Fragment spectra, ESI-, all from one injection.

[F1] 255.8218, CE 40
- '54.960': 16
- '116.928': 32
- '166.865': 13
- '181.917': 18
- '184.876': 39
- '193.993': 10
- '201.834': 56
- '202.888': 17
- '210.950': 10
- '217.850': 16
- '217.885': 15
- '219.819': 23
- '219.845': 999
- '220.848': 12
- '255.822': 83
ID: Reads as inorganic or metal-containing ion. Confidence 0.80. Eluted at 213 s.

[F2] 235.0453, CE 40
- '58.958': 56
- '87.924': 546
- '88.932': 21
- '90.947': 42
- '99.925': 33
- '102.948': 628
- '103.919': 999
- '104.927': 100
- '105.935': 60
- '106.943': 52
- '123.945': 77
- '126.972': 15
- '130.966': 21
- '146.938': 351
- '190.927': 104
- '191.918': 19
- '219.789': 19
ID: Reads as inorganic or metal-containing ion. Confidence 0.80. The spectrum may be mixed. Eluted at 213 s.

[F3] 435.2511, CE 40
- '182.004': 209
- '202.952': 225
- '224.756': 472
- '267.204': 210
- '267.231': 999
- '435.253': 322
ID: Best ion formula, uncertain: C21H40O7P-. A better scan would help confirm this. Eluted at 213 s.

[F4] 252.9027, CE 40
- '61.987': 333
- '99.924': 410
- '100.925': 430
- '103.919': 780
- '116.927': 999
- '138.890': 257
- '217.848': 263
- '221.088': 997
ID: Reads as inorganic or metal-containing ion. Confidence 0.80. The spectrum may be mixed. Eluted at 213 s.

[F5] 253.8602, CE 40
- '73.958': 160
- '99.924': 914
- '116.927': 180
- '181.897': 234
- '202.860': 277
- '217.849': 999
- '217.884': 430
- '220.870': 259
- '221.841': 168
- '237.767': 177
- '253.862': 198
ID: Reads as inorganic or metal-containing ion. Confidence 0.80. The spectrum may be mixed. Eluted at 213 s.

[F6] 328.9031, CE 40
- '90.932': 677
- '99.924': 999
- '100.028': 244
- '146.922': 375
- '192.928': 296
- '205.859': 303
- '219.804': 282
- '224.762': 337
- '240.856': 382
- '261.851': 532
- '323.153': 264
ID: Reads as inorganic or metal-containing ion. Confidence 0.80. Eluted at 214 s.

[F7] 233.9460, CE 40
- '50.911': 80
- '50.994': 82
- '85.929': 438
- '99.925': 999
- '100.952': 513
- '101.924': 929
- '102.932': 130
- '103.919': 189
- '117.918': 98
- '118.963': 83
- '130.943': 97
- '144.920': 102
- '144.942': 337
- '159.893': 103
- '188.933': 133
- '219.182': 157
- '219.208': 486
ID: Reads as inorganic or metal-containing ion. Confidence 0.80. The spectrum may be mixed. Eluted at 214 s.

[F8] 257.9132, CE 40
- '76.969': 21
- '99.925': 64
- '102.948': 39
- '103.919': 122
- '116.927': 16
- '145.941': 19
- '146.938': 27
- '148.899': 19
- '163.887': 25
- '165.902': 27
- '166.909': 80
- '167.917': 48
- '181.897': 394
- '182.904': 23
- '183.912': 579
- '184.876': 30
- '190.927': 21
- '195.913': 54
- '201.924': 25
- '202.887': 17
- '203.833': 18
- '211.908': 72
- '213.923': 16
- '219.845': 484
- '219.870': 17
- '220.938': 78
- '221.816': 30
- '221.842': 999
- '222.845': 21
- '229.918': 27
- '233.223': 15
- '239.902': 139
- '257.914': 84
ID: Reads as inorganic or metal-containing ion. Confidence 0.80. The spectrum may be mixed. Eluted at 215 s.

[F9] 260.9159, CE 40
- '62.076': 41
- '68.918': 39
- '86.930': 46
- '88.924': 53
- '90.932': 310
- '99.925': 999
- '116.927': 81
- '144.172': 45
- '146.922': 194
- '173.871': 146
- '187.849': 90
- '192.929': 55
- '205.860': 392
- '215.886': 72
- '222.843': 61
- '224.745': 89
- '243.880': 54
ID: Reads as inorganic or metal-containing ion. Confidence 0.80. Eluted at 215 s.

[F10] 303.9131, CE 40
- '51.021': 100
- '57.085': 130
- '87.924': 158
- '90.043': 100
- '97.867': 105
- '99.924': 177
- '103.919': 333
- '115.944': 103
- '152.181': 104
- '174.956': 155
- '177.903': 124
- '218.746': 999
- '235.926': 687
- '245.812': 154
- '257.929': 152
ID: Reads as inorganic or metal-containing ion. Confidence 0.65. Eluted at 215 s.

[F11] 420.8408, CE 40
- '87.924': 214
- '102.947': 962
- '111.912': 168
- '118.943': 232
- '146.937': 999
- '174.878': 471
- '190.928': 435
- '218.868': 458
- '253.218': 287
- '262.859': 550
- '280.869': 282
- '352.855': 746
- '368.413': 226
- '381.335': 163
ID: Reads as inorganic or metal-containing ion. Confidence 0.80. Eluted at 215 s.

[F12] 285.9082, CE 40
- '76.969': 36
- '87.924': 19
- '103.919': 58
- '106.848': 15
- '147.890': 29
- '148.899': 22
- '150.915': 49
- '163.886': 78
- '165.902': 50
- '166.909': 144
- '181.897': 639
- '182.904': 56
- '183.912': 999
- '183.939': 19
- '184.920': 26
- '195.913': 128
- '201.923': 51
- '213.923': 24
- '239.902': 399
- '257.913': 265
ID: Reads as inorganic or metal-containing ion. Confidence 0.80. Eluted at 215 s.

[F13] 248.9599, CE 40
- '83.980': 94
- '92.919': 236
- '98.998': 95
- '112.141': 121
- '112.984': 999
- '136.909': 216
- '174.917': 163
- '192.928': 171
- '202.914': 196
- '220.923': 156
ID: Reads as inorganic or metal-containing ion. Confidence 0.80. Eluted at 215 s.

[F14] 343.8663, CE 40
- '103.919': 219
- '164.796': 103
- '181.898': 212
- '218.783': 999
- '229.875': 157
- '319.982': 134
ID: Reads as inorganic or metal-containing ion. Confidence 0.80. The spectrum may be mixed. Eluted at 216 s.

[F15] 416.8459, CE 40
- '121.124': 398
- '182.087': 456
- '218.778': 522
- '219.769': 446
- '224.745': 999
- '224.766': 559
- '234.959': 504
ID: Reads as inorganic or metal-containing ion. Confidence 0.65. Eluted at 216 s.

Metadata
Sample origin: Edwardsiella tarda
Instrument: Agilent 6470A
Time: 5 h
Medium: M9 minimal medium
Treatment: control (no arginine)
Material: Bacterial cells
Strain: ATCC 15947
Sample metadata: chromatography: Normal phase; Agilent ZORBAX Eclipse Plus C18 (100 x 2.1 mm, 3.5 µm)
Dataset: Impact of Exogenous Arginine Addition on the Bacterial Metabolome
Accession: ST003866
